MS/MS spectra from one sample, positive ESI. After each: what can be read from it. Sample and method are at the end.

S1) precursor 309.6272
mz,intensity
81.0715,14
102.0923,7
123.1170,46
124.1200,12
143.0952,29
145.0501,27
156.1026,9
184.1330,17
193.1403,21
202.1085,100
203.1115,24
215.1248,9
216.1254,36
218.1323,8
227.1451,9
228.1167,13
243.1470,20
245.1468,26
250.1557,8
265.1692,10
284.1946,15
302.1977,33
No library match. Formula: undetermined. Small ions: 81.0715 C6H9+. Elutes at 12.9 min.

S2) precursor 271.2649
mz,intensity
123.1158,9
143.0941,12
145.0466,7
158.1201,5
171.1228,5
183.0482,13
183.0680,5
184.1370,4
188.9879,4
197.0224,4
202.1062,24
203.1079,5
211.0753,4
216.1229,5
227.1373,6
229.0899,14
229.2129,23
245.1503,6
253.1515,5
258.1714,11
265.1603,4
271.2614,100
Ion formula probably C17H35O2+. A better scan would help confirm this. Elutes at 12.6 min.

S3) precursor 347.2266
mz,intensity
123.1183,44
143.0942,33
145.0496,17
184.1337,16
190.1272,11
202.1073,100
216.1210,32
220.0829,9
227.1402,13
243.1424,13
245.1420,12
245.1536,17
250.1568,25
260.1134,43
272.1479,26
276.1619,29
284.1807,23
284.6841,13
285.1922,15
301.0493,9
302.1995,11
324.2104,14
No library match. Formula: undetermined. Small ions: 123.1183 C9H15+. Elutes at 12.9 min.

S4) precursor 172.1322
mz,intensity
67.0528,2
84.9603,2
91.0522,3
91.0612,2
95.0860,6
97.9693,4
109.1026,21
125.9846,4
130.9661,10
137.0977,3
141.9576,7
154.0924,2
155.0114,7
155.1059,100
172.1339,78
Likely formula C9H14O2 ([M+NH4]+, ion C9H18NO2+). Elutes at 12.6 min.
Peak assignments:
- 95.0860: C7H11+ (C2H7NO2 lost)
- 109.1026: C8H13+ (CH5NO2 lost)
- 155.1059: C9H15O2+ (NH3 lost)
- 172.1339: C9H18NO2+ (precursor)

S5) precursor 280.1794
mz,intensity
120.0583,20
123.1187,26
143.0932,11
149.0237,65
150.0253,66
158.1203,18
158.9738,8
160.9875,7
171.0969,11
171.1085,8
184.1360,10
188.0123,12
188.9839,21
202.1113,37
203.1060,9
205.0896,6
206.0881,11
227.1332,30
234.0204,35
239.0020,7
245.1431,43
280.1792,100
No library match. Formula: undetermined. Neutral losses: H2O + NH3 to 245.1431. Small ions: 123.1187 C9H15+. Elutes at 13.0 min.

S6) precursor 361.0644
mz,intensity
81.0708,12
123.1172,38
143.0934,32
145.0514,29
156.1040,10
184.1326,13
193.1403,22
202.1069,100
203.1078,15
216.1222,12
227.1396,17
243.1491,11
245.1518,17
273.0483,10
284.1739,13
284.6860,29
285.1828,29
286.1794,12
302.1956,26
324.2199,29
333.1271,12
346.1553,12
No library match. Formula: undetermined. Small ions: 81.0708 C6H9+. Elutes at 12.9 min.

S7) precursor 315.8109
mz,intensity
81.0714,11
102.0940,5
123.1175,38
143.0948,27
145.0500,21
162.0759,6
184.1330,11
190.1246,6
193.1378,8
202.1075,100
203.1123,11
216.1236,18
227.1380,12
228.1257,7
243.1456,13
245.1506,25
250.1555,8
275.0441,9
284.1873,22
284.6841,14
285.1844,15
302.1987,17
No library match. Formula: undetermined. Small ions: 81.0714 C6H9+. Elutes at 12.9 min.

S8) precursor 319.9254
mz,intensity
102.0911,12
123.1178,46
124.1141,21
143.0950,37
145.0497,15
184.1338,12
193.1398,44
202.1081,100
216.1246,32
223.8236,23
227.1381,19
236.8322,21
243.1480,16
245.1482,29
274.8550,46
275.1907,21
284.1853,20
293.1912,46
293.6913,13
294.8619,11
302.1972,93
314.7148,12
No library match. Formula: undetermined. Elutes at 13.0 min.

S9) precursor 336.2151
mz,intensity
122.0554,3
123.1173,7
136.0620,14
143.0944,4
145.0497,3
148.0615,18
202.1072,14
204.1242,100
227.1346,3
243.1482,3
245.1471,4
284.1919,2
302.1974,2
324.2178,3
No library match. Candidate ion formulas, none certain: C19H30NO4+ (score 0.72, explains 80%). Under C19H30NO4+: fragment formulas: 204.1242 C9H18NO4+, 202.1072 C9H16NO4+, 148.0615 C5H10NO4+, 136.0620 C4H10NO4+, 123.1173 C9H15+. Elutes at 13.0 min.

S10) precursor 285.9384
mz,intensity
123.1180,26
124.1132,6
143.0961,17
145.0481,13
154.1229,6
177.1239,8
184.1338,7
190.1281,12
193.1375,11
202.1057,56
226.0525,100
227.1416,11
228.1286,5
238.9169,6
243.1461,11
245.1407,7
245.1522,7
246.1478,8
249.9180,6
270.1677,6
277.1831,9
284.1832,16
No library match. Formula: undetermined. Elutes at 12.4 min.

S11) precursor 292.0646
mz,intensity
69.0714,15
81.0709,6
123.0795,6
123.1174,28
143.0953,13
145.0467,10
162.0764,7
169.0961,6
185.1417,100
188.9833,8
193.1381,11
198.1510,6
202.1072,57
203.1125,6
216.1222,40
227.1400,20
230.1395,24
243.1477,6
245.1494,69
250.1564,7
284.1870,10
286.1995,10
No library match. Formula: undetermined. Small ions: 81.0709 C6H9+, 69.0714 C5H9+. Elutes at 12.6 min.

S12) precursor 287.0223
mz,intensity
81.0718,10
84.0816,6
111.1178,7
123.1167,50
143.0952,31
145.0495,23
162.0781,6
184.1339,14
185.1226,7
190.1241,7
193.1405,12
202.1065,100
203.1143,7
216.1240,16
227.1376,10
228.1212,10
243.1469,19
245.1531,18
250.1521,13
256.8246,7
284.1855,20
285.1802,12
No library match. Formula: undetermined. Small ions: 84.0816 C5H10N+, 81.0718 C6H9+. Elutes at 13.0 min.

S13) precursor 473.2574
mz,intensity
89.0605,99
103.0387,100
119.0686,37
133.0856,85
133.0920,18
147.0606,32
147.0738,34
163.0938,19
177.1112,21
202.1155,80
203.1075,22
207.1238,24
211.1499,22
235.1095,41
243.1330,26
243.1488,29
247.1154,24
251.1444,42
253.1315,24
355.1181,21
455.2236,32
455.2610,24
Ion formula probably C20H41O12+. Elutes at 12.6 min.
Peak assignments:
- 89.0605: C4H9O2+
- 103.0387: C4H7O3+
- 119.0686: C5H11O3+
- 133.0856: C6H13O3+
- 177.1112: C8H17O4+
- 203.1075: C13H15O2+
- 207.1238: C9H19O5+
- 211.1499: C16H19+
- 235.1095: C17H15O+
- 247.1154: C11H19O6+
- 251.1444: C18H19O+

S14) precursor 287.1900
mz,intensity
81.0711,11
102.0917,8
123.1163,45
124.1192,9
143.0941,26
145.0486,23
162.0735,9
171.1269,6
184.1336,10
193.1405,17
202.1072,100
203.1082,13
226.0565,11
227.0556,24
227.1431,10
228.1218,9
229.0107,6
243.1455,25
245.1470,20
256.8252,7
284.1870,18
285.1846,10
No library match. Formula: undetermined. Small ions: 81.0711 C6H9+. Elutes at 12.3 min.

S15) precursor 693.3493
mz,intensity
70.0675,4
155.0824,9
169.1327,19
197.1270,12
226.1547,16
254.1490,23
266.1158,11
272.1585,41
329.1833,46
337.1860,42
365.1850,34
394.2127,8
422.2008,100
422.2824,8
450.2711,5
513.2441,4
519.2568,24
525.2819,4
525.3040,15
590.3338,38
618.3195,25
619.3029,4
Likely formula C31H48N8O10 ([M+H]+, ion C31H49N8O10+). Elutes at 12.4 min.
Peak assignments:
- 155.0824: C7H11N2O2+
- 169.1327: C9H17N2O+
- 226.1547: C11H20N3O2+
- 618.3195: C29H44N7O8+ (C2H5NO2 lost)

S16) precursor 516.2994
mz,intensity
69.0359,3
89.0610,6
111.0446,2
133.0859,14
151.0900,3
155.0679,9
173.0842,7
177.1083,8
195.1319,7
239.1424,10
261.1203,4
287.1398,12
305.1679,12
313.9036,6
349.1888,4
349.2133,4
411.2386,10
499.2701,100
Tentatively OCCOCCOCCOCCOC1COC2C(OCCOCCOCCOCCO)COC12 (C22H42O12, [M+NH4]+). A better scan would help confirm this. Elutes at 12.5 min.
Possible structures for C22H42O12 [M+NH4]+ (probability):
- 0.52 OCCOCCOCCOCCOC1COC2C(OCCOCCOCCOCCO)COC12
- 0.06 O=C(CCCCC(=O)OCCOCCOCCOCCO)OCCOCCOCCOCCO
- 0.42 not listed
Peak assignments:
- 89.0610: C4H9O2+
- 133.0859: C6H13O3+
- 239.1424: C17H19O+
- 499.2701: C22H43O12+ (NH3 lost)

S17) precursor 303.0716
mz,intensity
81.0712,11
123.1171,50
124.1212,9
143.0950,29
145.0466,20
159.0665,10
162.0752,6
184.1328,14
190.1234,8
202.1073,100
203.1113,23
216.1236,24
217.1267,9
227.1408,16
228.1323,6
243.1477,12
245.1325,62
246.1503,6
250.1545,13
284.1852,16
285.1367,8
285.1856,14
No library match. Formula: undetermined. Small ions: 81.0712 C6H9+. Elutes at 13.0 min.

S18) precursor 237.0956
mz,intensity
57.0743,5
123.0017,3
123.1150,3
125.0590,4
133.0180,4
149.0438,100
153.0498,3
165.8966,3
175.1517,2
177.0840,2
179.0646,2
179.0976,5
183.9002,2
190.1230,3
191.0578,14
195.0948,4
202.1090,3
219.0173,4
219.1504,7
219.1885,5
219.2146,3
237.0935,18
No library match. Candidate ion formulas, none certain: C10H21O2S2+ (score 0.10, explains 37%). Elutes at 12.7 min.

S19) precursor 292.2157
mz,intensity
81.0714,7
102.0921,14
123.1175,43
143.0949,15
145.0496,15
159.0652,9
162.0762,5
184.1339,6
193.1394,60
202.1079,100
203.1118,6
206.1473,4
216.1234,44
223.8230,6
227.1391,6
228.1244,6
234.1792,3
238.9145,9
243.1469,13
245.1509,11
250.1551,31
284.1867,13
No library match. Formula: undetermined. Small ions: 81.0714 C6H9+. Elutes at 12.3 min.

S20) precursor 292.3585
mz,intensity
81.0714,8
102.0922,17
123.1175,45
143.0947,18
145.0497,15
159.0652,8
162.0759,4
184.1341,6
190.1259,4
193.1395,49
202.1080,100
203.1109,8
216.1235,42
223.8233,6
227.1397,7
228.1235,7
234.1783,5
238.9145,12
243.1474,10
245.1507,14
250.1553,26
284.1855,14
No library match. Formula: undetermined. Small ions: 81.0714 C6H9+. Elutes at 12.3 min.

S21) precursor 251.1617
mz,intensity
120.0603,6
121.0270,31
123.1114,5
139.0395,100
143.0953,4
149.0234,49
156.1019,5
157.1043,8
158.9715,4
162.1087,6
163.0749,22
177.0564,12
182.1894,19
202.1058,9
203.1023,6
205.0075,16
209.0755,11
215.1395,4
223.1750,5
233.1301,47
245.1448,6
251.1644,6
Ion formula probably C15H23O3+. A better scan would help confirm this. Elutes at 12.7 min.

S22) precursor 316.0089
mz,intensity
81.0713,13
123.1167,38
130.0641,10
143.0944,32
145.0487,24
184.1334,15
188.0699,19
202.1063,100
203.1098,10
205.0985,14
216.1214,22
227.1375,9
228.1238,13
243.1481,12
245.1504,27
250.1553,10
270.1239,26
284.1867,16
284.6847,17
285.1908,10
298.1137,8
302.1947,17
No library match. Formula: undetermined. Small ions: 81.0713 C6H9+. Elutes at 12.9 min.

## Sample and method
Instrument: TripleTOF 5600
Treatment: 1 M NaCl (optimal)
Method: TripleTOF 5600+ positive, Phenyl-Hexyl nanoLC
Material: culture medium
Run type: medium control
Title: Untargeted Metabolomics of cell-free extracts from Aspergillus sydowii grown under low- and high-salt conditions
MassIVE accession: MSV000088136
